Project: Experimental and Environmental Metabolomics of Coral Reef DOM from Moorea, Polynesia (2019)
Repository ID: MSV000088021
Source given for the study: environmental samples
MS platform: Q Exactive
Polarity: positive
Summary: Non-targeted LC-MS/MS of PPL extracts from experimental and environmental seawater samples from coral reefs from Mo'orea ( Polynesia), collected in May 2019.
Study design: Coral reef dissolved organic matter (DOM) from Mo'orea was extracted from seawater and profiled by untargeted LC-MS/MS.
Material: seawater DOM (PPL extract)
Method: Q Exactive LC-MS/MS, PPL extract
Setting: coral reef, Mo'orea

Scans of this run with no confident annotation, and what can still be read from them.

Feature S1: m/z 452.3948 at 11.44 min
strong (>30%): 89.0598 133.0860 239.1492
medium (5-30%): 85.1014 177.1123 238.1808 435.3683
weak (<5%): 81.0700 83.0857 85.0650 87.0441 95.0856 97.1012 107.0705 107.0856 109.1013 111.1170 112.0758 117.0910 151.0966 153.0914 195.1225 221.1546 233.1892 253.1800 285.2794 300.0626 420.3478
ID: Tentatively CCCCCCCCCCCCCCOCCOCCOCCOCCOCCO or a related isomer (C24H50O6, [M+NH4]+). Likely class: Organooxygen compounds. Confidence 0.52.
Annotated peaks: m/z 85.1014 C6H13+; m/z 151.0966 C6H15O4+; m/z 221.1546 C14H21O2+; m/z 238.1808 C14H24NO2+; m/z 239.1492 C10H23O6+; m/z 435.3683 C24H51O6+ (NH3 lost)
Ranked candidates for C24H50O6 [M+NH4]+: CCCCCCCCCCCCCCOCCOCCOCCOCCOCCO 0.22; something else 0.78

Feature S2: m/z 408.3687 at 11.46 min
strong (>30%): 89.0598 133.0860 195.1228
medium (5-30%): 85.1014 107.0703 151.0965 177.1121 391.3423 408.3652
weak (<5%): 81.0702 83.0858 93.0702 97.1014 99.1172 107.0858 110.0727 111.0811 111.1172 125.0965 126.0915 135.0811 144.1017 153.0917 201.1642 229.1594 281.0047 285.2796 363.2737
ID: Tentatively 2-[2-[2-(2-tetradecoxyethoxy)ethoxy]ethoxy]ethanol, CCCCCCCCCCCCCCOCCOCCOCCOCCO or a related isomer (C22H46O5, [M+NH4]+). Likely class: Organooxygen compounds. Confidence 0.68.
Annotated peaks: m/z 85.1014 C6H13+; m/z 107.0703 C4H11O3+; m/z 151.0965 C6H15O4+; m/z 195.1228 C8H19O5+; m/z 391.3423 C22H47O5+ (NH3 lost); m/z 408.3652 precursor
Ranked candidates for C22H46O5 [M+NH4]+: 2-[2-[2-(2-tetradecoxyethoxy)ethoxy]ethoxy]ethanol, CCCCCCCCCCCCCCOCCOCCOCCOCCO 0.68; something else 0.32

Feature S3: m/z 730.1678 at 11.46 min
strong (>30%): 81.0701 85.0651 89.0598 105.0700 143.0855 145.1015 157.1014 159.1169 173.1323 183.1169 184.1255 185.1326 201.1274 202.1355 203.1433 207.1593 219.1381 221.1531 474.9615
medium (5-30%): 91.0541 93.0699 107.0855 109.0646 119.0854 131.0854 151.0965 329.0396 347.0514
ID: By mass alone: 173.1323 C13H17+, 159.1169 C12H15+, 157.1014 C12H13+, 151.0965 C6H15O4+, 145.1015 C11H13+, 143.0855 C11H11+, 131.0854 C10H11+, 119.0854 C9H11+, 109.0646 C7H9O+, 107.0855 C8H11+, 105.0700 C8H9+, 93.0699 C7H9+, 91.0541 C7H7+, 89.0598 C4H9O2+, 85.0651 C5H9O+, 81.0701 C6H9+.

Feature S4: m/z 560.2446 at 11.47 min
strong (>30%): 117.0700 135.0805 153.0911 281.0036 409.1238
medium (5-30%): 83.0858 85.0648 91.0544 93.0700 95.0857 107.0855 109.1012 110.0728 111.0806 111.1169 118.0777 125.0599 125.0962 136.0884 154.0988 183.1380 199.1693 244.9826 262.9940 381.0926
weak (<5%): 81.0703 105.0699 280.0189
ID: By mass alone: 153.0911 C9H13O2+, 135.0805 C9H11O+, 125.0962 C8H13O+, 125.0599 C7H9O2+, 117.0700 C9H9+, 111.1169 C8H15+, 111.0806 C7H11O+, 109.1012 C8H13+, 107.0855 C8H11+, 95.0857 C7H11+, 93.0700 C7H9+, 91.0544 C7H7+, 85.0648 C5H9O+, 83.0858 C6H11+.

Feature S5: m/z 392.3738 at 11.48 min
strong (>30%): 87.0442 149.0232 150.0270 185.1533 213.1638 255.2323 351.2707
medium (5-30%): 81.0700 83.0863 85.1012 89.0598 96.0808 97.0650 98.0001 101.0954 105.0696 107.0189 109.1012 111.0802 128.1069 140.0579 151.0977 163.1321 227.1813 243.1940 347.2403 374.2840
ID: Composition C22H50NO4+; not identified further. This scan alone may not settle the call.

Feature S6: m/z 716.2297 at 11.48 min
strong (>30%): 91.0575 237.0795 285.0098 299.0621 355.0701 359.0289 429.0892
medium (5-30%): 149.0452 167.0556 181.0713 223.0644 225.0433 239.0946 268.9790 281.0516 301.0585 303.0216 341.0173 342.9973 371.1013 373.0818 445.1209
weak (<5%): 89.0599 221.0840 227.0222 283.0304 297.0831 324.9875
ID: Reads as siloxane background ion. Confidence 0.95.

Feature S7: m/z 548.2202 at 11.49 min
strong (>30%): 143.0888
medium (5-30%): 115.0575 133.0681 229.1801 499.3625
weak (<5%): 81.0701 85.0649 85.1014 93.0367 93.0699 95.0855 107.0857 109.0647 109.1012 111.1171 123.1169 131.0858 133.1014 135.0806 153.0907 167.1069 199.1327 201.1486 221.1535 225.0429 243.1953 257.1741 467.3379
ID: Reads as siloxane background ion. This scan alone may not settle the call. Confidence 0.93.

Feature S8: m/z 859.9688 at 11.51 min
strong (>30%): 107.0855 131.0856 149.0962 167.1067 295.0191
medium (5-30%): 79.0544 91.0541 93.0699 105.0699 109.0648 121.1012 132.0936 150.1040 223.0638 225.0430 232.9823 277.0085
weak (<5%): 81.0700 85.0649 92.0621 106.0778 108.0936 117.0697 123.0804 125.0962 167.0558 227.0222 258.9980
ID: By mass alone: 167.1067 C10H15O2+, 149.0962 C10H13O+, 131.0856 C10H11+, 121.1012 C9H13+, 109.0648 C7H9O+, 107.0855 C8H11+, 105.0699 C8H9+, 93.0699 C7H9+, 91.0541 C7H7+, 79.0544 C6H7+.
